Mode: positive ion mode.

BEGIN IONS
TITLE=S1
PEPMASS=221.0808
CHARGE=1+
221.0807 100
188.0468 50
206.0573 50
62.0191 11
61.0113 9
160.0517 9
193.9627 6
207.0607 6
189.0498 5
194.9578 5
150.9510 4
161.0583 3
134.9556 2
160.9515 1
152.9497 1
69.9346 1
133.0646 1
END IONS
No annotation. Observed at 61 s.

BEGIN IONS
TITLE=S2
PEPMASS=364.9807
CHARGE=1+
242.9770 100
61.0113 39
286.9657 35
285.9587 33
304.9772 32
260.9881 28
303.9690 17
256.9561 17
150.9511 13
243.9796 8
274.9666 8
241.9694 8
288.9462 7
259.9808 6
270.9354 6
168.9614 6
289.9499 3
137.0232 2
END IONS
Reads as inorganic or metal-containing ion. Observed at 63 s.

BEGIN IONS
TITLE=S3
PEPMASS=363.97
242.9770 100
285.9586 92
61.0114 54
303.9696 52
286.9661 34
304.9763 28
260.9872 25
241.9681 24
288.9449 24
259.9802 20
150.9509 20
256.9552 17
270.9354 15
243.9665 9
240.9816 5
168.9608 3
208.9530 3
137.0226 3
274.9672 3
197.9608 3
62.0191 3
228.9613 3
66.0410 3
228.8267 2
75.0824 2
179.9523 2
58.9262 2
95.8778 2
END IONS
Reads as inorganic or metal-containing ion. Observed at 63 s.

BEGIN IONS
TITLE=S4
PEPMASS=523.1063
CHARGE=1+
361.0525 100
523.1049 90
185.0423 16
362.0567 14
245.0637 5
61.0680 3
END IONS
Not annotated. Observed at 84 s.

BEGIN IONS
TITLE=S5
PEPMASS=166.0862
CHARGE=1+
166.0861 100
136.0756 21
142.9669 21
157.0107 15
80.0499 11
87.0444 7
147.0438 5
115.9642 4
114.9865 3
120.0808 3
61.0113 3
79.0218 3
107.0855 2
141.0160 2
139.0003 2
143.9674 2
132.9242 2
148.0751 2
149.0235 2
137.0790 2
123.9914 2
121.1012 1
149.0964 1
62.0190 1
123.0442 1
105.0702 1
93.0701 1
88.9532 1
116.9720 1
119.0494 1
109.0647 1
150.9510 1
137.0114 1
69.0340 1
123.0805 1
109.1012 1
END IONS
Small ions: 136.0756 C8H10NO+, 120.0808 C8H10N+, 107.0855 C8H11+, 87.0444 C4H7O2+, 80.0499 C5H6N+. Observed at 94 s.

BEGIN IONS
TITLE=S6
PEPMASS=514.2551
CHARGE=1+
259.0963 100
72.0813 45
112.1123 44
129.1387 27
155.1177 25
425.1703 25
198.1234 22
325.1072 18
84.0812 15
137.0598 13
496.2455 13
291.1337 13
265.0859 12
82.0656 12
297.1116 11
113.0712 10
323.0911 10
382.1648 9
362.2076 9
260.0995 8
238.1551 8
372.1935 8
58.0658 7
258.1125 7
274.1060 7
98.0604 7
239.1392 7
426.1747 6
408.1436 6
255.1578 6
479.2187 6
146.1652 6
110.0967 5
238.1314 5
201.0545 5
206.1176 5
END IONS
Small ions: 146.1652 C7H20N3+, 129.1387 C7H17N2+, 113.0712 C5H9N2O+, 112.1123 C7H14N+, 110.0967 C7H12N+, 98.0604 C5H8NO+, 84.0812 C5H10N+, 82.0656 C5H8N+, 72.0813 C4H10N+, 58.0658 C3H8N+. Observed at 101 s.

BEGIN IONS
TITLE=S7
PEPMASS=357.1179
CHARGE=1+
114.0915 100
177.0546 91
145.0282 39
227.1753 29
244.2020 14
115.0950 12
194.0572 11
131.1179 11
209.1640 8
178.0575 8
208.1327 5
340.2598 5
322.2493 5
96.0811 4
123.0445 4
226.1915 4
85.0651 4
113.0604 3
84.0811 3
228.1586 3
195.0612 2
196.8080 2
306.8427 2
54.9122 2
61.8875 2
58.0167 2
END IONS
Small ions: 131.1179 C6H15N2O+, 114.0915 C6H12NO+. Observed at 102 s.

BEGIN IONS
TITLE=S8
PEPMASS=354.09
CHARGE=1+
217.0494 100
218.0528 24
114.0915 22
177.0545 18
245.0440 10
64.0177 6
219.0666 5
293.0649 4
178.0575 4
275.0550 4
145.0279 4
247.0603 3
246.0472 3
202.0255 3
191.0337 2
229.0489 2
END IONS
Ion C16H17O9+, likely [M+H]+ of C16H16O9; structure open. What was isolated is the M+1 isotope of that ion. Observed at 103 s.

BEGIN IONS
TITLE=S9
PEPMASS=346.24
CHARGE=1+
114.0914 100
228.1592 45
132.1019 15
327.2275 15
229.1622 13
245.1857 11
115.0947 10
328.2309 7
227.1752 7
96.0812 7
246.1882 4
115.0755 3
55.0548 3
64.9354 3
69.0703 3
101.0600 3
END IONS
Ion formula probably C17H33N2O5+. What was isolated is the M+1 isotope of that ion. Observed at 105 s.

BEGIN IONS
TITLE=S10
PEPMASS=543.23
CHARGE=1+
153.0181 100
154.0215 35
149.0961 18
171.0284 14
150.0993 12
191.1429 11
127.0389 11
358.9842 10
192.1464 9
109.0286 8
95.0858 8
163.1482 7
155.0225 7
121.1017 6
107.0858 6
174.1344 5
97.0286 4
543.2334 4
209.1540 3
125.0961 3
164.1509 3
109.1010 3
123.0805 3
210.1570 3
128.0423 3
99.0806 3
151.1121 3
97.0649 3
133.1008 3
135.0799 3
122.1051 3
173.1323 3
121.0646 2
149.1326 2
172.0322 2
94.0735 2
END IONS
Small ions: 163.1482 C12H19+, 149.0961 C10H13O+, 127.0389 C6H7O3+, 109.0286 C6H5O2+, 107.0858 C8H11+, 95.0858 C7H11+. Observed at 121 s.

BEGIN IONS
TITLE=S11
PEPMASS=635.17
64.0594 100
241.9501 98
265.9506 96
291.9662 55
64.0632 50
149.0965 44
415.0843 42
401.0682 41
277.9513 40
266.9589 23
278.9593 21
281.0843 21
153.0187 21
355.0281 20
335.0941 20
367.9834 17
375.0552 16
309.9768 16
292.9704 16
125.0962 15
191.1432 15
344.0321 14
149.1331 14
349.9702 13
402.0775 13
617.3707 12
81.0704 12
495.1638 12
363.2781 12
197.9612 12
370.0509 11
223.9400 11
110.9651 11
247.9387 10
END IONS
Small ions: 149.1331 C11H17+, 149.0965 C10H13O+, 125.0962 C8H13O+, 81.0704 C6H9+. Observed at 121 s.

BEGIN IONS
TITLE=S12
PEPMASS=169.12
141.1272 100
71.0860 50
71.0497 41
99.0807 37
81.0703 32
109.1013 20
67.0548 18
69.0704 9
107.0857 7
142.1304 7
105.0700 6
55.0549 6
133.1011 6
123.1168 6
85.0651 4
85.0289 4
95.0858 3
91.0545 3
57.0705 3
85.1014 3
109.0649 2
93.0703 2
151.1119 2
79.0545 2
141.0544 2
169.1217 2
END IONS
Small ions: 99.0807 C6H11O+, 71.0860 C5H11+. Observed at 150 s.

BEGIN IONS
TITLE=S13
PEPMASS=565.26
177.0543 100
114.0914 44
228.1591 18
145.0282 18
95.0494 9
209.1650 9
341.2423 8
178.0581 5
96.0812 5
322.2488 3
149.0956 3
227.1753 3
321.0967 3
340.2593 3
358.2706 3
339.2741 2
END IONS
Small ions: 114.0914 C6H12NO+, 95.0494 C6H7O+. Observed at 169 s.

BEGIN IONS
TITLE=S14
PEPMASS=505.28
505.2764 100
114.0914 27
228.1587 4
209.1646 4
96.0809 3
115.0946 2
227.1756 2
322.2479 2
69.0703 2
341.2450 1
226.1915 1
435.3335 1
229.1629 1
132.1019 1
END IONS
Small ions: 114.0914 C6H12NO+, 96.0809 C6H10N+, 69.0703 C5H9+. Observed at 170 s.

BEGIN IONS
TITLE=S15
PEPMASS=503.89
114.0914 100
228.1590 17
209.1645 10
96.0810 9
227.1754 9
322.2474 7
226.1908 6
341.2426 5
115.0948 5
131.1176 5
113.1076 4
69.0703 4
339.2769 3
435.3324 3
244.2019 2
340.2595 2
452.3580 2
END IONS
Small ions: 114.0914 C6H12NO+, 96.0810 C6H10N+. Observed at 171 s.

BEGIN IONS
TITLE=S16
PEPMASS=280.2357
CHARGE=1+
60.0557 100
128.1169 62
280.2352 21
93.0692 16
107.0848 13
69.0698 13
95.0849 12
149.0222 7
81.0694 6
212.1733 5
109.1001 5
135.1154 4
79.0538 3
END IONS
Small ions: 69.0698 C5H9+. Observed at 177 s.

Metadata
Sample origin: Euphorbiaceae
Acquired on: Q-Exactive Plus
Preparation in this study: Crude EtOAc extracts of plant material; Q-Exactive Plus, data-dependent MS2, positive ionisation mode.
Extract: ethyl acetate
Setting: New Caledonia
Method: Q-Exactive Plus, ddMS2, positive mode
Material: plant crude extract
Data set: New Caledonian Euphorbiaceae part1
Tags: euphorbiaceae, new-caledonia
Repository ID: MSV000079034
